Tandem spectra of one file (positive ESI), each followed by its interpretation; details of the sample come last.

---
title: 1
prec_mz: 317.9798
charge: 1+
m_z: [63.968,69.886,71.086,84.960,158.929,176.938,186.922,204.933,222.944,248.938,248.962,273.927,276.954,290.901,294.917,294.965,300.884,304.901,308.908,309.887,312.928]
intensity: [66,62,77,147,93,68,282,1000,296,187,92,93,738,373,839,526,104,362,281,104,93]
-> Likely inorganic or metal-containing ion. Estimated probability 0.80. RT 1.5 min.

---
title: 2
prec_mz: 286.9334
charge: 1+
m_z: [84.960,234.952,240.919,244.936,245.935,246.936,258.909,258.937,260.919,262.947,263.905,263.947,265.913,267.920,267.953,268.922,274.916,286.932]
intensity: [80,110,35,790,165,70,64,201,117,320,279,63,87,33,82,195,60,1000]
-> Likely inorganic or metal-containing ion. Estimated probability 0.80. RT 1.5 min.

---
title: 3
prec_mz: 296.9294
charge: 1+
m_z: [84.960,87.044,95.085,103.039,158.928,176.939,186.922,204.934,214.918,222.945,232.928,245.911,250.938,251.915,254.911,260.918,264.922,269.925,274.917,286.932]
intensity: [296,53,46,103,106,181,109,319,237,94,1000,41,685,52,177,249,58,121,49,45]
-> Likely inorganic or metal-containing ion. Estimated probability 0.80. RT 1.6 min.

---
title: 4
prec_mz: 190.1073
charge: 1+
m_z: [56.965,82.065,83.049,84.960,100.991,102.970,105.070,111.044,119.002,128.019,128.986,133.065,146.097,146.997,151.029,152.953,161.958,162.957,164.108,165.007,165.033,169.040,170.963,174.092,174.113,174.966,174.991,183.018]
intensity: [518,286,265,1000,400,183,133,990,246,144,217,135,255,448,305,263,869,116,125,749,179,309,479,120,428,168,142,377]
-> Tentative composition C8H16NO4+. Some main peaks are unassigned, so the spectrum may be mixed. RT 1.6 min.

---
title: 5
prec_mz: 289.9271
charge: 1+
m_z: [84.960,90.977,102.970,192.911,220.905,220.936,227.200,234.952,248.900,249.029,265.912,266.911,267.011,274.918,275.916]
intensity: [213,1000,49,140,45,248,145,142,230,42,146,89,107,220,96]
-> Likely inorganic or metal-containing ion. Estimated probability 0.80. RT 2.0 min.

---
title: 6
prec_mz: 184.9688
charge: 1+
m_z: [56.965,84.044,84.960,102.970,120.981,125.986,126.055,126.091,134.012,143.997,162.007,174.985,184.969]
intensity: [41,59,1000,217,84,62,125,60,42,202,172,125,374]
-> Unassigned. RT 2.3 min.

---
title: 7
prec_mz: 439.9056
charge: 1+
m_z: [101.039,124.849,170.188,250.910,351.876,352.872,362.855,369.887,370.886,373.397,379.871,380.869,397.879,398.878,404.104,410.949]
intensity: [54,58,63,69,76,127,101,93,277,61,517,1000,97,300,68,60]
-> Likely inorganic or metal-containing ion. Estimated probability 0.65. RT 2.6 min.

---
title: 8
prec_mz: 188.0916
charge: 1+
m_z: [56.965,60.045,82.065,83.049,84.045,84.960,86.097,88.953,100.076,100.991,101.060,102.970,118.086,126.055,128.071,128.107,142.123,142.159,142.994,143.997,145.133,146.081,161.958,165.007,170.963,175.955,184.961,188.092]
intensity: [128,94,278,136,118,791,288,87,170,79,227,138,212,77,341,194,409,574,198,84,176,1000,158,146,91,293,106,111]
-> Tentative composition C8H14NO4+. RT 2.8 min.

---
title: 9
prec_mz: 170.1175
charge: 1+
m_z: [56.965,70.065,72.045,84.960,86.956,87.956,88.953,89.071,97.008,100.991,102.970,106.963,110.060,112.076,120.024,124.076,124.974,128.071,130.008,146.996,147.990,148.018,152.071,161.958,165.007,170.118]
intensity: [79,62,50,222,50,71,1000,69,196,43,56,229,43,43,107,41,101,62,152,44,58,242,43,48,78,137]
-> Tentative composition C9H16NO2+. Some main peaks are unassigned, so the spectrum may be mixed. RT 3.1 min.

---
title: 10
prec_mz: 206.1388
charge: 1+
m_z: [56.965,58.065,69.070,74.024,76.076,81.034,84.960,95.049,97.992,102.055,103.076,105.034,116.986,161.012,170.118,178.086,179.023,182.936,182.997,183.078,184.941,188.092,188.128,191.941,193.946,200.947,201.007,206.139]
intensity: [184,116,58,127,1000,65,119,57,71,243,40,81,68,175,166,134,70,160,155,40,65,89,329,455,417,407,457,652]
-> [M+H]+ of C9H19NO4; a weak lead is Dexpanthenol, CC(C)(CO)C(O)C(=O)NCCCO or something close to it. RT 3.4 min.

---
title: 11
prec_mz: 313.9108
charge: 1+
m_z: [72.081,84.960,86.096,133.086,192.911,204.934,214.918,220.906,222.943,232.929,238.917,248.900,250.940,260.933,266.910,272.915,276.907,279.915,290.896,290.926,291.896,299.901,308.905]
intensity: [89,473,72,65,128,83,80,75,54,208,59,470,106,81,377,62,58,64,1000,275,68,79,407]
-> Likely inorganic or metal-containing ion. Estimated probability 0.80. RT 3.5 min.

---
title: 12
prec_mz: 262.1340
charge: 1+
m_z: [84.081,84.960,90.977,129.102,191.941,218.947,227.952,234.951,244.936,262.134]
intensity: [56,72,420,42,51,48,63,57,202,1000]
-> Fragments with one fitting formula: 129.102 C6H13N2O+, 84.081 C5H10N+. RT 4.3 min.

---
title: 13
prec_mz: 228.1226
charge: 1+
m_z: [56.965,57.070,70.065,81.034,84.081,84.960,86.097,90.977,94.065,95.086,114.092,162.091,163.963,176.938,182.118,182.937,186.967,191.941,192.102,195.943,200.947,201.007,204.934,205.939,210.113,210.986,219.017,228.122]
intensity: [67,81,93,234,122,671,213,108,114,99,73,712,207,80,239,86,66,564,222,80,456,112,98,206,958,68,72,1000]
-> C11H18NO4+; most likely C11H17NO4 as [M+H]+. No structure assigned. Estimated probability 0.77. RT 4.4 min.
Fragment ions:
228.122 = C11H18NO4+ precursor
210.113 = C11H16NO3+ loss of H2O
192.102 = C11H14NO2+ loss of 2 H2O
182.118 = C10H16NO2+ loss of CH2O2
162.091 = C10H12NO+ loss of CH6O3
114.092 = C6H12NO+
95.086 = C7H11+
94.065 = C6H8N+
86.097 = C5H12N+
84.081 = C5H10N+
81.034 = C5H5O+
70.065 = C4H8N+
57.070 = C4H9+

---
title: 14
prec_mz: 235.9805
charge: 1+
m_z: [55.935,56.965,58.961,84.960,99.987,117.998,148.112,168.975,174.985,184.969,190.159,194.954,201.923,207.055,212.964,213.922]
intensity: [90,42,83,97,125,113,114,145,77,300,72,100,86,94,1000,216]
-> Likely inorganic or metal-containing ion. Estimated probability 0.80. RT 4.5 min.

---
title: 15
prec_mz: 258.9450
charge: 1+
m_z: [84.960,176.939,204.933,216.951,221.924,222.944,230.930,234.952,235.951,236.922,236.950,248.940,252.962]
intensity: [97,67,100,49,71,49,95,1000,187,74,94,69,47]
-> Likely inorganic or metal-containing ion. Estimated probability 0.80. RT 4.9 min.

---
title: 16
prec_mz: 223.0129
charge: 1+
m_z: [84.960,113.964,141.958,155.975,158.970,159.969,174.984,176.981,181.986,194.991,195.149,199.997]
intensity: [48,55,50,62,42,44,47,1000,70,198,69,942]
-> Likely metal adduct ion. Estimated probability 0.56. RT 5.0 min.

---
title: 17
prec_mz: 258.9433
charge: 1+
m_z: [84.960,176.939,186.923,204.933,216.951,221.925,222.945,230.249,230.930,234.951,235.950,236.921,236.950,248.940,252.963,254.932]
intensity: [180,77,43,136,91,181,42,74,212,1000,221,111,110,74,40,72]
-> Likely inorganic or metal-containing ion. Estimated probability 0.80. RT 5.5 min.

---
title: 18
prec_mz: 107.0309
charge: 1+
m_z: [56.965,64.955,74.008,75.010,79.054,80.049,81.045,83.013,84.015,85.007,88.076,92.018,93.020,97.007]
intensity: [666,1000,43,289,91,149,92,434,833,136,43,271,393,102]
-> No annotation. RT 5.6 min.

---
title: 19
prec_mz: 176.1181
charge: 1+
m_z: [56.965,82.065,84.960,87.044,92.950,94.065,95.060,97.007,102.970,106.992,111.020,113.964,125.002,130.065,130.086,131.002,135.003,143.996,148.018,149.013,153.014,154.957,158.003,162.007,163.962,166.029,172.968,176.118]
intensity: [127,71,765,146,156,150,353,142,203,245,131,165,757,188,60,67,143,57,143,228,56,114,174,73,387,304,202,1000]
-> Tentative composition C10H14N3+. Some main peaks are unassigned, so the spectrum may be mixed. RT 5.9 min.

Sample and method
MS platform: Q Exactive
Study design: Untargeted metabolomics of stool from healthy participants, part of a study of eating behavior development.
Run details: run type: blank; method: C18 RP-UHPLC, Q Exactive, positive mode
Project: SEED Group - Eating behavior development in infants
Keywords: Metabolomics
